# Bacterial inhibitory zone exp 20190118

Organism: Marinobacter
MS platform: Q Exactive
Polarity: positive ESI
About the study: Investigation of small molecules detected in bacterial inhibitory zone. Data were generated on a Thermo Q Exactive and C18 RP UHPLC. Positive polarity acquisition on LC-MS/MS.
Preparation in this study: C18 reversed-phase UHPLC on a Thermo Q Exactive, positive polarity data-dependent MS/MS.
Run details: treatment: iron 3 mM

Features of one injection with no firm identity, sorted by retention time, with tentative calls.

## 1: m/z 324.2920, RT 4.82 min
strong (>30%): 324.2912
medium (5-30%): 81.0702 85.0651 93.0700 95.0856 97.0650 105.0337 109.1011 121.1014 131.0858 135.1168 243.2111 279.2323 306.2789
By mass alone: 121.1014 C9H13+, 109.1011 C8H13+, 97.0650 C6H9O+, 95.0856 C7H11+, 93.0700 C7H9+, 85.0651 C5H9O+, 81.0702 C6H9+.

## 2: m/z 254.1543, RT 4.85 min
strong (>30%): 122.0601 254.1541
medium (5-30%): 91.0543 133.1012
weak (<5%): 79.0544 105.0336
Tentatively N-(2-methyl-1-phenylpropan-2-yl)benzamide, CC(C)(Cc1ccccc1)NC(=O)c1ccccc1 (C17H19NO, [M+H]+). Class: Benzene and substituted derivatives. Confidence 0.61.
Peaks:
- 79.0544 = C6H7+ loss of C11H13NO
- 91.0543 = C7H7+ loss of C10H13NO
- 105.0336 = C7H5O+ loss of C10H15N
- 122.0601 = C7H8NO+ loss of C10H12
- 133.1012 = C10H13+ loss of C7H7NO
- 254.1541 = C17H20NO+ precursor
Structure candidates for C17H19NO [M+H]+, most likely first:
- N-(2-methyl-1-phenylpropan-2-yl)benzamide, CC(C)(Cc1ccccc1)NC(=O)c1ccccc1 (0.61)
- something else (0.39)

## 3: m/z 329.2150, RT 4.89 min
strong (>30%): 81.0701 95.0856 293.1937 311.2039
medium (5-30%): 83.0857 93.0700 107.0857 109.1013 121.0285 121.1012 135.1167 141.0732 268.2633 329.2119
Ion formula probably C18H33O3S+. Confidence 0.76.
Peaks:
- 81.0701 = C6H9+
- 83.0857 = C6H11+
- 93.0700 = C7H9+
- 95.0856 = C7H11+
- 107.0857 = C8H11+
- 109.1013 = C8H13+
- 121.0285 = C7H5O2+
- 121.1012 = C9H13+
- 135.1167 = C10H15+ loss of C8H18O3S
- 141.0732 = C8H13S+ loss of C10H20O3
- 293.1937 = C18H29OS+ loss of 2 H2O
- 311.2039 = C18H31O2S+ loss of H2O
- 329.2119 = C18H33O3S+ precursor

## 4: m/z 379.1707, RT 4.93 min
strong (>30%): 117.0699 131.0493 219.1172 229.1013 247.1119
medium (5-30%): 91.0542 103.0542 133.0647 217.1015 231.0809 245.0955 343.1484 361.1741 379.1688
Ion formula probably C27H23O2+. This ion alone may not settle the call. Confidence 0.63.
Peaks:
- 91.0542 = C7H7+
- 103.0542 = C8H7+
- 117.0699 = C9H9+
- 131.0493 = C9H7O+
- 133.0647 = C9H9O+
- 217.1015 = C17H13+ loss of C10H10O2
- 219.1172 = C17H15+ loss of C10H8O2
- 229.1013 = C18H13+ loss of C9H10O2
- 231.0809 = C17H11O+ loss of C10H12O
- 245.0955 = C18H13O+ loss of C9H10O
- 247.1119 = C18H15O+ loss of C9H8O
- 343.1484 = C27H19+ loss of 2 H2O
- 379.1688 = C27H23O2+ precursor

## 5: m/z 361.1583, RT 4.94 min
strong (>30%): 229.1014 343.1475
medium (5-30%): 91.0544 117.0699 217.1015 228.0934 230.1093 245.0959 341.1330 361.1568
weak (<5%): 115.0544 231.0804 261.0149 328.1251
Ion C27H21O+, likely [M+H]+ of C27H20O; structure open. Confidence 0.80.
Peaks:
- 91.0544 = C7H7+
- 115.0544 = C9H7+
- 117.0699 = C9H9+
- 217.1015 = C17H13+ loss of C10H8O
- 229.1014 = C18H13+ loss of C9H8O
- 230.1093 = C18H14+•
- 231.0804 = C17H11O+ loss of C10H10
- 245.0959 = C18H13O+ loss of C9H8
- 343.1475 = C27H19+ loss of H2O
- 361.1568 = C27H21O+ precursor

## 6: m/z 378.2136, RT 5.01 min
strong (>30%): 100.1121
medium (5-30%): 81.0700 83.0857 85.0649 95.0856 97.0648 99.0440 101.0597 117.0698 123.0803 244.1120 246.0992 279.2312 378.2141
Ion formula probably C17H32NO8+. Confidence 0.56.
Peaks:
- 81.0700 = C6H9+
- 83.0857 = C6H11+
- 85.0649 = C5H9O+
- 95.0856 = C7H11+
- 97.0648 = C6H9O+
- 99.0440 = C5H7O2+
- 100.1121 = C6H14N+
- 101.0597 = C5H9O2+
- 117.0698 = C9H9+
- 378.2141 = C17H32NO8+ precursor

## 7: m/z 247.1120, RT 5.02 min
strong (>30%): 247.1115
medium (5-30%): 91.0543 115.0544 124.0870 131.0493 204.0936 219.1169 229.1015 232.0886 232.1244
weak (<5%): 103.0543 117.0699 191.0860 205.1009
Ion C18H15O+, likely [M+H]+ of C18H14O; structure open. Confidence 0.85.
Peaks:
- 91.0543 = C7H7+ loss of C11H8O
- 103.0543 = C8H7+ loss of C10H8O
- 115.0544 = C9H7+ loss of C9H8O
- 117.0699 = C9H9+ loss of C9H6O
- 131.0493 = C9H7O+ loss of C9H8
- 191.0860 = C15H11+ loss of C3H4O
- 204.0936 = C16H12+•
- 205.1009 = C16H13+ loss of C2H2O
- 219.1169 = C17H15+ loss of CO
- 229.1015 = C18H13+ loss of H2O
- 232.0886 = C17H12O+•
- 247.1115 = C18H15O+ precursor

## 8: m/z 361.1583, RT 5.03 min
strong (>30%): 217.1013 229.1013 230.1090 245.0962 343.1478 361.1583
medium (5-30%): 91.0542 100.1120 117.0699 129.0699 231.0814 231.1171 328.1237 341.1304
Ion C27H21O+, likely [M+H]+ of C27H20O; structure open. Confidence 0.80.
Peaks:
- 91.0542 = C7H7+
- 117.0699 = C9H9+
- 129.0699 = C10H9+
- 217.1013 = C17H13+ loss of C10H8O
- 229.1013 = C18H13+ loss of C9H8O
- 230.1090 = C18H14+•
- 231.0814 = C17H11O+ loss of C10H10
- 231.1171 = C18H15+ loss of C9H6O
- 245.0962 = C18H13O+ loss of C9H8
- 328.1237 = C26H16+•
- 343.1478 = C27H19+ loss of H2O
- 361.1583 = C27H21O+ precursor

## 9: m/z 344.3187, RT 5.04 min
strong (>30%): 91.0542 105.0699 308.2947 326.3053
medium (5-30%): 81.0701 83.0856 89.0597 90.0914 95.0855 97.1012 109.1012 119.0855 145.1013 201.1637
By mass alone: 119.0855 C9H11+, 109.1012 C8H13+, 105.0699 C8H9+, 97.1012 C7H13+, 95.0855 C7H11+, 91.0542 C7H7+, 90.0914 C4H12NO+, 89.0597 C4H9O2+, 83.0856 C6H11+, 81.0701 C6H9+.

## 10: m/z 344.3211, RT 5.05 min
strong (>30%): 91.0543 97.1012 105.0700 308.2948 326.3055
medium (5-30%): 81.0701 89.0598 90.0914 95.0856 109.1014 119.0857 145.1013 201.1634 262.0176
By mass alone: 119.0857 C9H11+, 109.1014 C8H13+, 105.0700 C8H9+, 97.1012 C7H13+, 95.0856 C7H11+, 91.0543 C7H7+, 90.0914 C4H12NO+, 89.0598 C4H9O2+, 81.0701 C6H9+.

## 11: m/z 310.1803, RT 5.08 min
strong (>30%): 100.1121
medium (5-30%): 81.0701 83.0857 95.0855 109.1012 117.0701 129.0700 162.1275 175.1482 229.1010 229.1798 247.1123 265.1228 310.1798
Ion formula probably C20H24NO2+. Confidence 0.83.
Peaks:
- 81.0701 = C6H9+
- 83.0857 = C6H11+
- 95.0855 = C7H11+
- 100.1121 = C6H14N+
- 109.1012 = C8H13+
- 117.0701 = C9H9+ loss of C11H15NO2
- 129.0700 = C10H9+ loss of C10H15NO2
- 162.1275 = C11H16N+ loss of C9H8O2
- 175.1482 = C13H19+ loss of C7H5NO2
- 229.1010 = C18H13+ loss of C2H11NO2
- 247.1123 = C18H15O+ loss of C2H9NO
- 265.1228 = C18H17O2+ loss of C2H7N
- 310.1798 = C20H24NO2+ precursor

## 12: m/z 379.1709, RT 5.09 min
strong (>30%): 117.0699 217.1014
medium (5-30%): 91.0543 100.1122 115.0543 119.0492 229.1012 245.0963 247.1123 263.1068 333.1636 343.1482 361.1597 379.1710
Mass differences fit H2O to 361.1597. By mass alone: 117.0699 C9H9+, 115.0543 C9H7+, 100.1122 C6H14N+, 91.0543 C7H7+.

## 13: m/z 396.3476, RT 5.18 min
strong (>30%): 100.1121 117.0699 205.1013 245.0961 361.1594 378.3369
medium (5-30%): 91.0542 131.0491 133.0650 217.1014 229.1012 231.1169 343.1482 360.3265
Ion C24H46NO3+, likely [M+H]+ of C24H45NO3; structure open. Confidence 0.86.
Peaks:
- 91.0542 = C7H7+
- 100.1121 = C6H14N+
- 117.0699 = C9H9+
- 131.0491 = C9H7O+
- 133.0650 = C9H9O+
- 360.3265 = C24H42NO+ loss of 2 H2O
- 378.3369 = C24H44NO2+ loss of H2O

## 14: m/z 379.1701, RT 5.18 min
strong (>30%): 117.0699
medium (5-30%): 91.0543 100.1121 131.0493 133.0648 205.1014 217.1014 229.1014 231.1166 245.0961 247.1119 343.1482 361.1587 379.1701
Ion formula probably C27H23O2+. This ion alone may not settle the call. Confidence 0.62.
Peaks:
- 91.0543 = C7H7+
- 117.0699 = C9H9+
- 131.0493 = C9H7O+
- 133.0648 = C9H9O+
- 205.1014 = C16H13+ loss of C11H10O2
- 217.1014 = C17H13+ loss of C10H10O2
- 229.1014 = C18H13+ loss of C9H10O2
- 231.1166 = C18H15+ loss of C9H8O2
- 245.0961 = C18H13O+ loss of C9H10O
- 247.1119 = C18H15O+ loss of C9H8O
- 343.1482 = C27H19+ loss of 2 H2O
- 361.1587 = C27H21O+ loss of H2O
- 379.1701 = C27H23O2+ precursor

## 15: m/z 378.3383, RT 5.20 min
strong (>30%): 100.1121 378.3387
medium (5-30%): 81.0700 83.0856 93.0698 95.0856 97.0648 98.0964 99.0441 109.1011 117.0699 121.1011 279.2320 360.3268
Ion C24H44NO2+, likely [M+H]+ of C24H43NO2; structure open. Confidence 0.86.
Peaks:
- 81.0700 = C6H9+
- 83.0856 = C6H11+
- 93.0698 = C7H9+
- 95.0856 = C7H11+
- 97.0648 = C6H9O+
- 98.0964 = C6H12N+
- 99.0441 = C5H7O2+
- 100.1121 = C6H14N+
- 109.1011 = C8H13+
- 117.0699 = C9H9+
- 121.1011 = C9H13+
- 279.2320 = C18H31O2+ loss of C6H13N
- 360.3268 = C24H42NO+ loss of H2O
- 378.3387 = C24H44NO2+ precursor

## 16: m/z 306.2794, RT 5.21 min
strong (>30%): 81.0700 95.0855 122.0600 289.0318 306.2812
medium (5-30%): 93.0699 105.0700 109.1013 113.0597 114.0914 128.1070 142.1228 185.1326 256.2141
Ion C20H36NO+, likely [M+H]+ of C20H35NO; structure open. Confidence 0.83.
Peaks:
- 81.0700 = C6H9+
- 93.0699 = C7H9+
- 95.0855 = C7H11+
- 105.0700 = C8H9+
- 109.1013 = C8H13+ loss of C12H23NO
- 114.0914 = C6H12NO+ loss of C14H24
- 122.0600 = C7H8NO+ loss of C13H28
- 128.1070 = C7H14NO+ loss of C13H22
- 142.1228 = C8H16NO+ loss of C12H20
- 306.2812 = C20H36NO+ precursor

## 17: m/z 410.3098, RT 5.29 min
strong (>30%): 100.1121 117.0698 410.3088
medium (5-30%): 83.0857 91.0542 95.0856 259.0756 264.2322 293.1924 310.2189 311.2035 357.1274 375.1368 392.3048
By mass alone: 117.0698 C9H9+, 100.1121 C6H14N+, 95.0856 C7H11+, 91.0542 C7H7+, 83.0857 C6H11+.

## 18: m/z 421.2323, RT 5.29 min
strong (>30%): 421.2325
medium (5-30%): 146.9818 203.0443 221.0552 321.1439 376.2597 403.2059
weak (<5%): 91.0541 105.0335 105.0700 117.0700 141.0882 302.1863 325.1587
[M+Na]+ of C18H39O7P; a weak lead is Tri(butoxyethyl)phosphate, CCCCOCCOP(=O)(OCCOCCCC)OCCOCCCC or something close to it. Class: Organic phosphoric acids and derivatives. Confidence 0.67.
Peaks:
- 105.0335 = C7H5O+
- 105.0700 = C8H9+
- 117.0700 = C9H9+
- 141.0882 = C6H14NaO2+
- 146.9818 = C2H5NaO4P+
- 203.0443 = C6H13NaO4P+
- 221.0552 = C6H15NaO5P+
- 321.1439 = C12H27NaO6P+ loss of C6H12O
- 421.2325 = C18H39NaO7P+ precursor

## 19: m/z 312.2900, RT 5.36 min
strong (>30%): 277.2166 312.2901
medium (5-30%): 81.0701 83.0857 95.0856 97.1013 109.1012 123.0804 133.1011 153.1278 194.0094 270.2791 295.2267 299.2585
Ion formula probably C19H38NO2+. Confidence 0.86.
Peaks:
- 81.0701 = C6H9+
- 83.0857 = C6H11+
- 95.0856 = C7H11+
- 97.1013 = C7H13+
- 109.1012 = C8H13+
- 133.1011 = C10H13+ loss of C9H25NO2
- 153.1278 = C10H17O+ loss of C9H21NO
- 270.2791 = C17H36NO+ loss of C2H2O
- 312.2901 = C19H38NO2+ precursor

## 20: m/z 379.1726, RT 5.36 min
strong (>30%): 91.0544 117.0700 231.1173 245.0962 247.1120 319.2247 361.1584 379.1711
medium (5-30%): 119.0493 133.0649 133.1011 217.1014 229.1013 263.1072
Ion formula probably C18H28NaO7+. This ion alone may not settle the call.

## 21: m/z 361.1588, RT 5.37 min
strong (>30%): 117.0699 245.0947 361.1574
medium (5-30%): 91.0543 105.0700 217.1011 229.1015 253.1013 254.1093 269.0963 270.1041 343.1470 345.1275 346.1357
Mass differences fit H2O to 343.1470. Candidate ion formulas, none certain: C19H25N2O3S+ 0.87. Top candidate: [M+H]+ of C19H24N2O3S. Assuming C19H25N2O3S+: main product ions: 345.1275 C18H21N2O3S+, 343.1470 C19H23N2O2S+, 269.0963 C12H17N2O3S+, 253.1013 C12H17N2O2S+, 245.0947 C10H17N2O3S+, 117.0699 C9H9+, 105.0700 C8H9+, 91.0543 C7H7+.

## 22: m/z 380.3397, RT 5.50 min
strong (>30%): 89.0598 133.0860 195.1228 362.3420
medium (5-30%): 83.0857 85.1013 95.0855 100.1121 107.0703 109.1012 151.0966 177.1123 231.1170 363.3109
By mass alone: 133.0860 C6H13O3+, 109.1012 C8H13+, 107.0703 C4H11O3+, 100.1121 C6H14N+, 95.0855 C7H11+, 89.0598 C4H9O2+, 85.1013 C6H13+, 83.0857 C6H11+.

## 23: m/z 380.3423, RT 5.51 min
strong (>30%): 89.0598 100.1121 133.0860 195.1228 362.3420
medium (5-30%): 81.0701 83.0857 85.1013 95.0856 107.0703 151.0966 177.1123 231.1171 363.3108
By mass alone: 133.0860 C6H13O3+, 107.0703 C4H11O3+, 100.1121 C6H14N+, 95.0856 C7H11+, 89.0598 C4H9O2+, 85.1013 C6H13+, 83.0857 C6H11+, 81.0701 C6H9+.

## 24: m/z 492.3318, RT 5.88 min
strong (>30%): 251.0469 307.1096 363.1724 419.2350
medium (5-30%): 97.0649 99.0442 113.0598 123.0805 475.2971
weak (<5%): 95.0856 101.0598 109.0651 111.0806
By mass alone: 113.0598 C6H9O2+, 99.0442 C5H7O2+, 97.0649 C6H9O+.

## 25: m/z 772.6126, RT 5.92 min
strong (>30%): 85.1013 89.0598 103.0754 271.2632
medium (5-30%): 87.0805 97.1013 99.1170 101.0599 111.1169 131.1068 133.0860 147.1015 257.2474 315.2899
Ion formula probably C40H86NO12+. Confidence 0.67.
Peaks:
- 85.1013 = C6H13+
- 87.0805 = C5H11O+
- 89.0598 = C4H9O2+
- 97.1013 = C7H13+
- 99.1170 = C7H15+
- 101.0599 = C5H9O2+
- 103.0754 = C5H11O2+
- 111.1169 = C8H15+
- 131.1068 = C7H15O2+
- 133.0860 = C6H13O3+
- 147.1015 = C7H15O3+
- 257.2474 = C16H33O2+
- 271.2632 = C17H35O2+
- 315.2899 = C19H39O3+
Structure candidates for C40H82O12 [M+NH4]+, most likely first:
- CCCCCCCCCCCCOCC(C)OCC(C)OCC(C)OCC(C)OCC(C)OCC(C)OCCOCCOCCOCCOCCO (0.22)
- something else (0.78)

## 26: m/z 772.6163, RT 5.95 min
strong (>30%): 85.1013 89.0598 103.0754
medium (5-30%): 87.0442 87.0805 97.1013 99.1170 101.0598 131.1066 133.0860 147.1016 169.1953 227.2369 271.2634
Ion formula probably C40H86NO12+. Confidence 0.67.
Peaks:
- 85.1013 = C6H13+
- 87.0442 = C4H7O2+
- 87.0805 = C5H11O+
- 89.0598 = C4H9O2+
- 97.1013 = C7H13+
- 99.1170 = C7H15+
- 101.0598 = C5H9O2+
- 103.0754 = C5H11O2+
- 131.1066 = C7H15O2+
- 133.0860 = C6H13O3+
- 147.1016 = C7H15O3+
- 169.1953 = C12H25+
- 227.2369 = C15H31O+
- 271.2634 = C17H35O2+
Structure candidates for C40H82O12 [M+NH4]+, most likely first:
- CCCCCCCCCCCCOCC(C)OCC(C)OCC(C)OCC(C)OCC(C)OCC(C)OCCOCCOCCOCCOCCO (0.22)
- something else (0.78)

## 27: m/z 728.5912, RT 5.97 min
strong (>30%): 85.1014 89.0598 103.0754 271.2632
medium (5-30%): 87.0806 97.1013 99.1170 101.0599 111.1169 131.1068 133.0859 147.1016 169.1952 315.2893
[M+NH4]+ of C38H78O11; a weak lead is CCCCCCCCCCCCOCC(C)OCC(C)OCC(C)OCC(C)OCC(C)OCC(C)OCCOCCOCCOCCO or something close to it. Class: Organooxygen compounds. Confidence 0.51.
Peaks:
- 85.1014 = C6H13+
- 87.0806 = C5H11O+
- 97.1013 = C7H13+
- 99.1170 = C7H15+
- 101.0599 = C5H9O2+
- 103.0754 = C5H11O2+
- 111.1169 = C8H15+
- 131.1068 = C7H15O2+
- 147.1016 = C7H15O3+
- 169.1952 = C12H25+
- 271.2632 = C17H35O2+
- 315.2893 = C19H39O3+

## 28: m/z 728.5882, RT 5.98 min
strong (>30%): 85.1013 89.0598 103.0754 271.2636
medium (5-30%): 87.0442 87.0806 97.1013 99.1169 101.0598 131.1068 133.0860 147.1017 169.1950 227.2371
[M+NH4]+ of C38H78O11; a weak lead is CCCCCCCCCCCCOCC(C)OCC(C)OCC(C)OCC(C)OCC(C)OCC(C)OCCOCCOCCOCCO or something close to it. Class: Organooxygen compounds. Confidence 0.51.
Peaks:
- 85.1013 = C6H13+
- 87.0442 = C4H7O2+
- 87.0806 = C5H11O+
- 97.1013 = C7H13+
- 99.1169 = C7H15+
- 101.0598 = C5H9O2+
- 103.0754 = C5H11O2+
- 131.1068 = C7H15O2+
- 147.1017 = C7H15O3+
- 169.1950 = C12H25+
- 227.2371 = C15H31O+
- 271.2636 = C17H35O2+

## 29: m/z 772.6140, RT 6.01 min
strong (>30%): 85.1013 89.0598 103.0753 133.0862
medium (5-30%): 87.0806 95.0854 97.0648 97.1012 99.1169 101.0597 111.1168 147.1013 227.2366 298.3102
Ion formula probably C40H86NO12+. Confidence 0.67.
Peaks:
- 85.1013 = C6H13+
- 87.0806 = C5H11O+
- 89.0598 = C4H9O2+
- 95.0854 = C7H11+
- 97.0648 = C6H9O+
- 97.1012 = C7H13+
- 99.1169 = C7H15+
- 101.0597 = C5H9O2+
- 103.0753 = C5H11O2+
- 111.1168 = C8H15+
- 133.0862 = C6H13O3+
- 147.1013 = C7H15O3+
- 227.2366 = C15H31O+
- 298.3102 = C19H40NO+
Structure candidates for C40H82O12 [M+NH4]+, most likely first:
- CCCCCCCCCCCCOCC(C)OCC(C)OCC(C)OCC(C)OCC(C)OCC(C)OCCOCCOCCOCCOCCO (0.22)
- something else (0.78)
